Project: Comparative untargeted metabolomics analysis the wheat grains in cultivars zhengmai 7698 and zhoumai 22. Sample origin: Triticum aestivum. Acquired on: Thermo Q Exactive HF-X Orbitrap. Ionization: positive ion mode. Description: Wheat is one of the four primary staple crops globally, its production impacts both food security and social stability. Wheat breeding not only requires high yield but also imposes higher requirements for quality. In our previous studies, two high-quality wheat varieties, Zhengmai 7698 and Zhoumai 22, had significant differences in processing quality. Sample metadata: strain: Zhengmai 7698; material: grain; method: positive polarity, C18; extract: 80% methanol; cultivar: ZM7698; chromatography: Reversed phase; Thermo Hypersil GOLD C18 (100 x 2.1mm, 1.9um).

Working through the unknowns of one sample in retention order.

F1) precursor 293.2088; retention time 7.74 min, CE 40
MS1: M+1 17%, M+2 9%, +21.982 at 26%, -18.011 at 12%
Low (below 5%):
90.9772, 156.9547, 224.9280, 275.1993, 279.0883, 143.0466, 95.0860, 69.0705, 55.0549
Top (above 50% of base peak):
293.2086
Losses from the precursor: H2O to 275.1993. Ion formula probably C16H30NaO3+. Another ion of the same compound would help confirm this.

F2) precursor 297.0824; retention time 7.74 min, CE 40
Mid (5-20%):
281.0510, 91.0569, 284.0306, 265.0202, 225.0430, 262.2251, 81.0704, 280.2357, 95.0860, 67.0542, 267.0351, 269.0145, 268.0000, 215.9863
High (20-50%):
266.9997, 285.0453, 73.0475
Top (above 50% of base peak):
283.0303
Low-mass fragments fit 95.0860 C7H11+, 81.0704 C6H9+, 67.0542 C5H7+. No formula scored well. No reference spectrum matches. The spectrum may be mixed.

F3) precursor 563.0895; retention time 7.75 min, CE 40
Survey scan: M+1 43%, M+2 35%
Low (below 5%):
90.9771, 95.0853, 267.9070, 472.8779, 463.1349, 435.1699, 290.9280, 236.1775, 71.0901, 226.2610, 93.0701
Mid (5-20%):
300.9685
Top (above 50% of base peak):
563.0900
Reads as inorganic or metal-containing ion. A better scan would help confirm this. Estimated probability 0.78.

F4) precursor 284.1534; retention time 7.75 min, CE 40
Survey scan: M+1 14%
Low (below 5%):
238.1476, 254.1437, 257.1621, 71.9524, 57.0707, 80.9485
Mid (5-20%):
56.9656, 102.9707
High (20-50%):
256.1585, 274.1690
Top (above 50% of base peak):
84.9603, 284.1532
Likely calcium adduct ion: CaC13H26NO3+. Estimated probability 0.69.

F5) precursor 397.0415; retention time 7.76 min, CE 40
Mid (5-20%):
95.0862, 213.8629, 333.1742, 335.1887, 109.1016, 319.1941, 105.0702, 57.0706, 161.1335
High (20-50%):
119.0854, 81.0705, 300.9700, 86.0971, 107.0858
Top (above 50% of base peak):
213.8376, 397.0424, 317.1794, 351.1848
Low-mass fragments fit 119.0854 C9H11+, 107.0858 C8H11+, 95.0862 C7H11+, 86.0971 C5H12N+, 81.0705 C6H9+. Commonly read as 86.0971 (leucine or isoleucine immonium), though other structures fit. No formula scored well. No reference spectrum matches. The spectrum may be mixed.

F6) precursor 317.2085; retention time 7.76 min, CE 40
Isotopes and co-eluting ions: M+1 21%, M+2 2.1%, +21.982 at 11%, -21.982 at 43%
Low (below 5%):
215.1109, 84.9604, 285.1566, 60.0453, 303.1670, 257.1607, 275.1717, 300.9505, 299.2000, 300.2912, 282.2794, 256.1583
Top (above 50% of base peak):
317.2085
Losses from the precursor: H2O to 299.2000. Ion formula C18H30NaO3+; adduct and structure open. Another ion of the same compound would help confirm this.

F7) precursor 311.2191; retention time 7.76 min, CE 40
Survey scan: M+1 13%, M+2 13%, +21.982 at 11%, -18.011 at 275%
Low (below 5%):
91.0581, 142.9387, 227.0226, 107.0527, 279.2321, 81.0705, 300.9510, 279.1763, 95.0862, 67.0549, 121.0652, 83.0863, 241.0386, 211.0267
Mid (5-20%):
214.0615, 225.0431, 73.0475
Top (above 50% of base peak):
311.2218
Assigned ions: 121.0652 C8H9O+, 95.0862 C7H11+, 81.0705 C6H9+, 67.0549 C5H7+. Ion formula probably C16H32NaO4+.

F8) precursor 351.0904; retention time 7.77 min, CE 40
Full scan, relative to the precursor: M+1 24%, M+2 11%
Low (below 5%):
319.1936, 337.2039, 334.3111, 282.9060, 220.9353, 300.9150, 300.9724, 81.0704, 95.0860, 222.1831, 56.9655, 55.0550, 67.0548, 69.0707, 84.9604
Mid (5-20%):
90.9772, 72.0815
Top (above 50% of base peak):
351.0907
Low-mass fragments fit 95.0860 C7H11+, 81.0704 C6H9+, 72.0815 C4H10N+, 67.0548 C5H7+, 55.0550 C4H7+. No formula scored well. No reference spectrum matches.
